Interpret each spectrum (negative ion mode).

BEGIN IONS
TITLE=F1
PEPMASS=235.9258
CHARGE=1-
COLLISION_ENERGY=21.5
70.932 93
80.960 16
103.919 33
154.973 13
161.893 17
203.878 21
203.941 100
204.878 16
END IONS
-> Reads as inorganic or metal-containing ion. Confidence 0.80. Observed at 30.5 min.

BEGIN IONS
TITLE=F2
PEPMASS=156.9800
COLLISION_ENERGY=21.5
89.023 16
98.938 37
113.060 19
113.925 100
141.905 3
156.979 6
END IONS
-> Reads as inorganic or metal-containing ion. Confidence 0.80. The spectrum may be mixed. Observed at 30.5 min.

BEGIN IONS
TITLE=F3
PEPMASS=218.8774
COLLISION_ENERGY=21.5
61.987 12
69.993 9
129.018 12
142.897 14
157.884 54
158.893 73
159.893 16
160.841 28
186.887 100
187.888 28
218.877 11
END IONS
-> Reads as inorganic or metal-containing ion. Confidence 0.80. Observed at 30.5 min.

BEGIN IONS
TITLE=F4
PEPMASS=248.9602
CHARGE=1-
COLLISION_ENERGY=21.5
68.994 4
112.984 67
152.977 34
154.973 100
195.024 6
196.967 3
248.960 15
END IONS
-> Reads as inorganic or metal-containing ion. Confidence 0.80. Observed at 30.5 min.

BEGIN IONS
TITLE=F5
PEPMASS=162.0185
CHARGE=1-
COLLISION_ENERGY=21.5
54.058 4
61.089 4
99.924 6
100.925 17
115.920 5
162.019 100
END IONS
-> Reads as inorganic or metal-containing ion. Confidence 0.65. The spectrum may be mixed. Observed at 30.5 min.

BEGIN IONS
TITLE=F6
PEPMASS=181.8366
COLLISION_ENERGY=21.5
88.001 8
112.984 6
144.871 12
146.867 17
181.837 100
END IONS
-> Reads as inorganic or metal-containing ion. Confidence 0.80. Observed at 30.5 min.

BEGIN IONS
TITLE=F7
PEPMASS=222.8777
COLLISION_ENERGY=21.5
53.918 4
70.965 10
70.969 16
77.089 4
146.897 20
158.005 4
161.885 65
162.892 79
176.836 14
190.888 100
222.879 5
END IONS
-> Reads as inorganic or metal-containing ion. Confidence 0.80. Observed at 30.5 min.

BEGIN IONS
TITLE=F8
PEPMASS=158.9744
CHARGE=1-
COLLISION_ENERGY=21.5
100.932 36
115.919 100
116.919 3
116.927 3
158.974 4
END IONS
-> Reads as inorganic or metal-containing ion. Confidence 0.80. Observed at 30.5 min.

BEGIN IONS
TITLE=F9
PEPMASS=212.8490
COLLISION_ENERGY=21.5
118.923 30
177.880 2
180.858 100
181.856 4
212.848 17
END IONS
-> Reads as inorganic or metal-containing ion. Confidence 0.80. Observed at 30.5 min.

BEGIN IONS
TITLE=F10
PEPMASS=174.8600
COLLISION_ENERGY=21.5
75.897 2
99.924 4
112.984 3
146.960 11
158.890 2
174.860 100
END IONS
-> Reads as inorganic or metal-containing ion. Confidence 0.80. Observed at 30.5 min.

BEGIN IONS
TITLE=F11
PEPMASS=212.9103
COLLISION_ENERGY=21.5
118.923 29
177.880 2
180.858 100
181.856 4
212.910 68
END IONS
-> Reads as inorganic or metal-containing ion. Confidence 0.80. The spectrum may be mixed. Observed at 30.5 min.

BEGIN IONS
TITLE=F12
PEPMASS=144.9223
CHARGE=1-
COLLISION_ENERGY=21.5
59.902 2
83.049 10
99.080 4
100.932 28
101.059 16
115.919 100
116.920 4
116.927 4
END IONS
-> Reads as inorganic or metal-containing ion. Confidence 0.80. Observed at 30.5 min.

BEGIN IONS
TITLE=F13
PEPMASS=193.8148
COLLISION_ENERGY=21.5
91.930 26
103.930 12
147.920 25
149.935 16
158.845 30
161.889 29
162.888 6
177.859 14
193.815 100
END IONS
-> Reads as inorganic or metal-containing ion. Confidence 0.80. The spectrum may be mixed. Observed at 30.5 min.

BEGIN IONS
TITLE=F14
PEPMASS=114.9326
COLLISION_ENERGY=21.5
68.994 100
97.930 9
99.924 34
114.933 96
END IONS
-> Reads as inorganic or metal-containing ion. A better scan would help confirm this. Confidence 0.78. The spectrum may be mixed. Observed at 30.5 min.

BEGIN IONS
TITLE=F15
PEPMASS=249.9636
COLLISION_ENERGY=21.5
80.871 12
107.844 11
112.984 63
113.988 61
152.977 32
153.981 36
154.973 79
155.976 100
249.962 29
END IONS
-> Reads as inorganic or metal-containing ion. Confidence 0.80. Observed at 30.5 min.

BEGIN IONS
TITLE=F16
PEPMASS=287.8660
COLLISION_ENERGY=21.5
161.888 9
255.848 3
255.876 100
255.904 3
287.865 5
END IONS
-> Reads as inorganic or metal-containing ion. A better scan would help confirm this. Confidence 0.78. Observed at 30.6 min.

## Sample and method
Organism or sample type: Solanum lycopersicum
Instrument: Thermo Q Exactive Plus Orbitrap
Preparation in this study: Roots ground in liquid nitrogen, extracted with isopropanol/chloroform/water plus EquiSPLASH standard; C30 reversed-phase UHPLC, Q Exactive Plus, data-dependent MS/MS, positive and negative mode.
This injection: treatment: hypoxia (48 h waterlogging); method: C30 reversed phase, negative mode; strain: Moneymaker; material: roots; extract: isopropanol/chloroform/methanol lipid extraction
Data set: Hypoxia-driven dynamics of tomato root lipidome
